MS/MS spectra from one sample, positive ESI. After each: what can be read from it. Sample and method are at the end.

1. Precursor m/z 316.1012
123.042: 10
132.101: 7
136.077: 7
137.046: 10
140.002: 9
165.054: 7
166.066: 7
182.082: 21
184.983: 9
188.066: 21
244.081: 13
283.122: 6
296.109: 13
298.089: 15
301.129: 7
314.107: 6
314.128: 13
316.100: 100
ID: Neutral losses: H2O to 298.089. Candidate ion formulas, none certain: C11H19NNaO8+, score 0.63. The first would be C11H19NO8 as [M+Na]+. If C11H19NNaO8+: fragment formulas: 298.089 C11H17NNaO7+, 182.082 C9H12NO3+, 137.046 C4H9O5+, 136.077 C8H10NO+, 132.101 C6H14NO2+, 123.042 C5H8NaO2+. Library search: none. tR 0.4 min.

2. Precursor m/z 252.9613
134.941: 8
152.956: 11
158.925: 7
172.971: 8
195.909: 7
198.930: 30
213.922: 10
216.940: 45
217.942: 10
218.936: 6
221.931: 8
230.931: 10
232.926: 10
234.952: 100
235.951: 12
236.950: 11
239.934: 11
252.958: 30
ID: Likely inorganic or metal-containing ion. (p = 0.80). tR 1.0 min.

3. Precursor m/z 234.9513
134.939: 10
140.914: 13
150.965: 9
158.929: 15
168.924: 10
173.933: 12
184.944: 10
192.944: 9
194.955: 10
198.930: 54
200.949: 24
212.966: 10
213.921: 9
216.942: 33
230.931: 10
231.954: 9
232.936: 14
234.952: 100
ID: Neutral losses: H2O to 216.942, 2 H2O to 198.930. Formula: undetermined. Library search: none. tR 1.1 min.

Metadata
Instrument: maXis
Method: C18 reversed-phase UPLC, maXis Q-TOF, positive ESI
Time: month 3 (visit 3)
Clinical group: chronic periodontitis
Dataset: Periodontitis
Keywords: periodontitis
